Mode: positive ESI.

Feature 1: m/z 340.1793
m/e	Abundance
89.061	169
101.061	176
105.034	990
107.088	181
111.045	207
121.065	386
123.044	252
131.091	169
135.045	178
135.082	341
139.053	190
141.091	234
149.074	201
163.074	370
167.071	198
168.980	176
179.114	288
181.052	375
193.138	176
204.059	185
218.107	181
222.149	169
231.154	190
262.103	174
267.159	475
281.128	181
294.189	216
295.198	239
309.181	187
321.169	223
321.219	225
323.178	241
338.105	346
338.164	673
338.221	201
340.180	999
Fragments with one fitting formula: 107.088 C8H11+, 89.061 C4H9O2+. Formula: undetermined. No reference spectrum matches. Elutes at 3.5 min.

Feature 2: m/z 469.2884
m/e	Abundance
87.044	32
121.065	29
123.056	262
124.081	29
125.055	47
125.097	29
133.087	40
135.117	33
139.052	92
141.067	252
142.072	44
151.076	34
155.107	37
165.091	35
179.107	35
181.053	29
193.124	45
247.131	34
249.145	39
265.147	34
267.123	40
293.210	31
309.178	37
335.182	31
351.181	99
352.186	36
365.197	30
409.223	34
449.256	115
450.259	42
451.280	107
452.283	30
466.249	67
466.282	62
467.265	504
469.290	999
Neutral losses: H2O to 451.280. Fragments with one fitting formula: 87.044 C4H7O2+. Formula: undetermined. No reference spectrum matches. Elutes at 4.2 min.

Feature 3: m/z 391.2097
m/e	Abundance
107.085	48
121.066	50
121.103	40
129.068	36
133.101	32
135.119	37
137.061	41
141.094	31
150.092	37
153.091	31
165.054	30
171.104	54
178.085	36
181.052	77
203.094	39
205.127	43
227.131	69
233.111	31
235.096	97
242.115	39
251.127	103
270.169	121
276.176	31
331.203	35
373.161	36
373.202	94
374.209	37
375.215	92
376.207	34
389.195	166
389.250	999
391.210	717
Tentative composition C20H32NaO6+. This scan alone may not settle the call. Elutes at 4.2 min.

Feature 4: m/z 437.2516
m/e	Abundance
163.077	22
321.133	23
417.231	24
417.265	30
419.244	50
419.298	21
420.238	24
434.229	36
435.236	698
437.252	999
Candidate ion formulas, none certain: C19H37N2O9+ 0.34. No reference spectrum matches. Elutes at 4.2 min.

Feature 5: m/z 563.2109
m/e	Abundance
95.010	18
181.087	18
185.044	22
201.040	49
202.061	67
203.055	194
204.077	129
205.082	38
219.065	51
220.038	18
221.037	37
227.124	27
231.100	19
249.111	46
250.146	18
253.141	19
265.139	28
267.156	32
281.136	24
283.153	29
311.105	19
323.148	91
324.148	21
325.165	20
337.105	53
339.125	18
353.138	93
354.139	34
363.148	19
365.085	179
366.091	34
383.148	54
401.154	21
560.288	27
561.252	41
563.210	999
Tentative composition C26H36NaO12+. (p = 0.50). Elutes at 3.2 min.
Peak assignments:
- 95.010 C3H4NaO2+
- 185.044 C6H10NaO5+
- 231.100 C12H16NaO3+
- 249.111 C12H18NaO4+
- 253.141 C12H22NaO4+
- 337.105 C18H18NaO5+
- 339.125 C18H20NaO5+
- 353.138 C19H22NaO5+
- 363.148 C19H23O7+
- 365.085 C15H18NaO9+
- 383.148 C20H24NaO6+
- 563.210 C26H36NaO12+ (precursor)

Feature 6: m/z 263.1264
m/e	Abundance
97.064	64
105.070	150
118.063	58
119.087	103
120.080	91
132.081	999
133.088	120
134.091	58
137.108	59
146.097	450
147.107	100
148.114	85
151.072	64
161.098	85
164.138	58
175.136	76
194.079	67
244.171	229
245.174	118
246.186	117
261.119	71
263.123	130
Fragments with one fitting formula: 119.087 C9H11+. Formula: undetermined. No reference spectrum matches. Elutes at 3.7 min.

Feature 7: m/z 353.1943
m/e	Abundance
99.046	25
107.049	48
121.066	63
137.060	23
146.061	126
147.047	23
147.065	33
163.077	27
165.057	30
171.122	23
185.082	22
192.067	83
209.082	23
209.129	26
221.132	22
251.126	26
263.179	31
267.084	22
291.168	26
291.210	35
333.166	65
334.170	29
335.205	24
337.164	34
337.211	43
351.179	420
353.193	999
Candidate ion formulas, none certain: C14H29N2O8+ 0.15. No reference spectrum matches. Elutes at 3.4 min.

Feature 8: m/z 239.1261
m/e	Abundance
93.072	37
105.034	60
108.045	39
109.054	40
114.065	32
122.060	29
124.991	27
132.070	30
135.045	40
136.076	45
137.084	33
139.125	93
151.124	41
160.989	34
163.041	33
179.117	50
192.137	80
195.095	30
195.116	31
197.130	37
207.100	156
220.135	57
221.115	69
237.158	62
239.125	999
Neutral losses: H2O to 221.115, CH4O to 207.100. Formula: undetermined. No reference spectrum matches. Elutes at 3.0 min.

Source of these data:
Source: Homo sapiens
Acquired on: maXis
Study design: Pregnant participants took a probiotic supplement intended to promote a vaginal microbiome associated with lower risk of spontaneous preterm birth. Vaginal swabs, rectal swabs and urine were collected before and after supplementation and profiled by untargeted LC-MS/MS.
Sample metadata: method: C18 RP-UHPLC, positive, Bruker maXis Impact; clinical group: pregnant; material: rectal swab; treatment: before probiotic supplement
Project: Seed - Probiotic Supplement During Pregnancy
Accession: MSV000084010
